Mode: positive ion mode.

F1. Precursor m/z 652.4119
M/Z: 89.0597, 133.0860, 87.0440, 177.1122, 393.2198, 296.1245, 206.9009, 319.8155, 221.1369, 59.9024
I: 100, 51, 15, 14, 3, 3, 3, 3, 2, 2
annotation: C4H9O2+, C6H13O3+, C4H7O2+, C8H17O4+, -, -, -, -, -, -
Result: [M+NH4]+ of C28H58O15, probably HO-PEG14-OH, OCCOCCOCCOCCOCCOCCOCCOCCOCCOCCOCCOCCOCCOCCO. Retention 3.1 min.
Candidates for C28H58O15 [M+NH4]+, with the chance of each: HO-PEG14-OH, OCCOCCOCCOCCOCCOCCOCCOCCOCCOCCOCCOCCOCCOCCO (0.85) | none of these (0.15)

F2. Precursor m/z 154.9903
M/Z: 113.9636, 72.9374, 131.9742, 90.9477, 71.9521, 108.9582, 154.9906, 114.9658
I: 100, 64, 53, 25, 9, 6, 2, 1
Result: Reads as inorganic or metal-containing ion. Retention 3.1 min.

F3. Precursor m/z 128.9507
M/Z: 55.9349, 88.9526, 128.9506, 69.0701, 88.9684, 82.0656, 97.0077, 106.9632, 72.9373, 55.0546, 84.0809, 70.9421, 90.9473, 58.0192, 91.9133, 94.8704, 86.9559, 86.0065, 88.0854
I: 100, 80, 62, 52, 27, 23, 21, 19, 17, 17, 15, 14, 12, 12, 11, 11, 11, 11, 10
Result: Likely iron adduct ion: FeC2H3NO2+. Retention 3.1 min.

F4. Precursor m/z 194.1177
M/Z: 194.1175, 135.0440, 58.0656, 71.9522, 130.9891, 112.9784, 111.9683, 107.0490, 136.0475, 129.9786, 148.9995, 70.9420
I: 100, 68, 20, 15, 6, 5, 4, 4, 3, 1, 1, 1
annotation: C11H16NO2+ precursor, C8H7O2+ (loss of C3H9N), C3H8N+ (loss of C8H8O2), -, -, -, -, C7H7O+ (loss of C4H9NO), -, -, -, -
Result: C11H16NO2+; most likely C11H16NO2 as [M]+. No structure assigned. Retention 3.2 min.
Candidates for C11H16NO2 [M]+, with the chance of each: (4-carboxyphenyl)methyl-trimethylazanium, C[N+](C)(C)Cc1ccc(C(=O)O)cc1 (0.48) | (3-carboxyphenyl)methyl-trimethylazanium, C[N+](C)(C)Cc1cccc(C(=O)O)c1 (0.03) | none of these (0.49)

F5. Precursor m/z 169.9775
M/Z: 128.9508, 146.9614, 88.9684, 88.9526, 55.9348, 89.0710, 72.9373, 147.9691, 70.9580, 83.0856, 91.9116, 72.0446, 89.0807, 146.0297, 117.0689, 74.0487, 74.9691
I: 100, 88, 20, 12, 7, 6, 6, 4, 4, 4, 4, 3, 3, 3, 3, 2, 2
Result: Reads as inorganic or metal-containing ion. Retention 3.2 min.

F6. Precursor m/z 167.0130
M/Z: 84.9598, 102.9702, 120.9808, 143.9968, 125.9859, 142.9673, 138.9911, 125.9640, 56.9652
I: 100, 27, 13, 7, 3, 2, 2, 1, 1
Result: Reads as inorganic or metal-containing ion. Retention 3.2 min.

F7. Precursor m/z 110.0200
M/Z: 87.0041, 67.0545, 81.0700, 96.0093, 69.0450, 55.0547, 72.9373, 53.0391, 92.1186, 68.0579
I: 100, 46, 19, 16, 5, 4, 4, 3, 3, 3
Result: No confident match or formula. Retention 3.3 min.

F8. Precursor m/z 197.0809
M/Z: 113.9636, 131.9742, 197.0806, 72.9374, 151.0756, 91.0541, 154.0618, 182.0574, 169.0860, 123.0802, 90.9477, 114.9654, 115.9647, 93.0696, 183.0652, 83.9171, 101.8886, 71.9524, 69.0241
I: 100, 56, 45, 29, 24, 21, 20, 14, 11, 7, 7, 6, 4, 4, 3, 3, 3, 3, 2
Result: C10H13O4+; most likely C10H12O4 as [M+H]+. No structure assigned. Much of the strong signal is not assigned to this ion. Retention 3.3 min.

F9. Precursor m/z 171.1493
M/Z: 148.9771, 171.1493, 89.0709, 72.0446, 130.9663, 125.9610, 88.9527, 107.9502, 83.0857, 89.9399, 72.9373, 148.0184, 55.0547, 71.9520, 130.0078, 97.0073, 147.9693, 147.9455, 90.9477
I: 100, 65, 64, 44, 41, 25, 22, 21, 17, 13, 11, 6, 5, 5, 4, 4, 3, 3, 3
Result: Best ion formula, uncertain: C9H19N2O+. Much of the strong signal is not assigned to this ion. Retention 3.3 min.

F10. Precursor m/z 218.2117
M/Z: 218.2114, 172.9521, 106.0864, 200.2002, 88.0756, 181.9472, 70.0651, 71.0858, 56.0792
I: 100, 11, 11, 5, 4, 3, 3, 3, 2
annotation: C12H28NO2+ precursor, -, C4H12NO2+ (loss of C8H16), C12H26NO+ (loss of H2O), C4H10NO+ (loss of C8H18O), -, C4H8N+ (loss of C8H20O2), C5H11+ (loss of C7H17NO2), -
Result: The ion is C12H28NO2+. Retention 3.4 min.
Candidates, with the chance of each: Dodecanoic acid, CCCCCCCCCCCC(=O)O as [M+NH4]+ (0.30) | 2-[2-hydroxyethyl(octyl)amino]ethanol, CCCCCCCCN(CCO)CCO as [M+H]+ (0.06) | none of these (0.64)

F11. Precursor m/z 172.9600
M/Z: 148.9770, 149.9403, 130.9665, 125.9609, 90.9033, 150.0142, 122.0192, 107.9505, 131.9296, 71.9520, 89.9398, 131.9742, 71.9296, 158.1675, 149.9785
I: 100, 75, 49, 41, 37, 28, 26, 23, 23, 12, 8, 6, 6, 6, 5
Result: Reads as inorganic or metal-containing ion. Retention 3.5 min.

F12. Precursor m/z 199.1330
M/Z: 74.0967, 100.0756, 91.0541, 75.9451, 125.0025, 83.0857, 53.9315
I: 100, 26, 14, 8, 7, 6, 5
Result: Best ion formula, uncertain: C11H19O3+. This spectrum alone may not be enough to confirm it. Much of the strong signal is not assigned to this ion. Retention 3.6 min.

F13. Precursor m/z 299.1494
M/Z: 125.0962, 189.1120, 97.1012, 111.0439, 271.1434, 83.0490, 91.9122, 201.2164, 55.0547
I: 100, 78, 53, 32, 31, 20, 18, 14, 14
annotation: C8H13O+ (loss of C7H10O5), C9H17O4+ (loss of C6H6O2), C7H13+, C6H7O2+ (loss of C9H16O4), -, C5H7O+, -, -, C4H7+
Result: The ion is C15H23O6+. This scan alone may not settle the call. Retention 3.6 min.

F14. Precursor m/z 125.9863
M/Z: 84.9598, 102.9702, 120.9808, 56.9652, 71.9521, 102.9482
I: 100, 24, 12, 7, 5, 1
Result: Likely calcium adduct ion: CaC3H4NO2+. Retention 3.6 min.

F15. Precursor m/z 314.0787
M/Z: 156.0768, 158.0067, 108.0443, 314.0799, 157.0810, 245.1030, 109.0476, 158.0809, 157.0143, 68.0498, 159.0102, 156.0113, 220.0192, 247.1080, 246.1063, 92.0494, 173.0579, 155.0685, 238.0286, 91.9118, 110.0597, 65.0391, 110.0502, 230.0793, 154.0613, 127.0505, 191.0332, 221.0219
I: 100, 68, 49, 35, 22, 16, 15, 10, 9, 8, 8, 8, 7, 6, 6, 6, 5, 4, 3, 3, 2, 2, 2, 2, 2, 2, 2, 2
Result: Fragments with one fitting formula: 158.0809 C7H12NO3+, 156.0768 C6H10N3O2+, 108.0443 C6H6NO+, 92.0494 C6H6N+, 68.0498 C4H6N+. Retention 3.7 min.

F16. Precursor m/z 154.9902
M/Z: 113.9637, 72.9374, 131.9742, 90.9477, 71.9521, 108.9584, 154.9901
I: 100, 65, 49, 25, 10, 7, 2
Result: Reads as inorganic or metal-containing ion. Retention 3.7 min.

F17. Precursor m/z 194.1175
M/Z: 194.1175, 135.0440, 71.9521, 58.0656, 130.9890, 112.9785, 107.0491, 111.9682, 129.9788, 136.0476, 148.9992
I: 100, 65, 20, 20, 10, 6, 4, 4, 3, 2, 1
annotation: C11H16NO2+ precursor, C8H7O2+ (loss of C3H9N), -, C3H8N+ (loss of C8H8O2), -, -, C7H7O+ (loss of C4H9NO), -, -, -, -
Result: C11H16NO2+; most likely C11H16NO2 as [M]+. No structure assigned. Retention 3.7 min.
Candidates for C11H16NO2 [M]+, with the chance of each: (4-carboxyphenyl)methyl-trimethylazanium, C[N+](C)(C)Cc1ccc(C(=O)O)cc1 (0.48) | (3-carboxyphenyl)methyl-trimethylazanium, C[N+](C)(C)Cc1cccc(C(=O)O)c1 (0.03) | none of these (0.49)

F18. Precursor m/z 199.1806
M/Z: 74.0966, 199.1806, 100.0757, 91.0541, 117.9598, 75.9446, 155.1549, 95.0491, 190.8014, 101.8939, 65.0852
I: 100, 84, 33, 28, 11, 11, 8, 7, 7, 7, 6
annotation: C4H12N+ (loss of C7H11NO), C11H23N2O+ precursor, C5H10NO+ (loss of C6H13N), C7H7+ (loss of C4H16N2O), -, -, C9H19N2+ (loss of C2H4O), C6H7O+ (loss of C5H16N2), -, -, -
Result: C11H23N2O+; most likely C11H22N2O as [M+H]+. No structure assigned. Retention 3.7 min.
Candidates for C11H22N2O [M+H]+, with the chance of each: 3-cyclohexyl-1,1-diethylurea, CCN(CC)C(=O)NC1CCCCC1 (0.20) | none of these (0.80)

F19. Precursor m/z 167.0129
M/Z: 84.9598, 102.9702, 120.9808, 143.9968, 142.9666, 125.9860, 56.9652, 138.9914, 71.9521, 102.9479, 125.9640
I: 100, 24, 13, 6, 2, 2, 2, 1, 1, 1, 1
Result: Reads as inorganic or metal-containing ion. Retention 3.7 min.

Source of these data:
Source: Homo sapiens
MS platform: Q Exactive
Time: Visit2
Material: blood plasma
Extract: methanol-water (4:1)
Clinical group: healthy baseline
Method: C18 positive mode Q Exactive
Sampling clock time: 8:05
Title: ONR Primary - Human-Plasma
Tags: GNPS, metabolomics, sleep, humans
Repository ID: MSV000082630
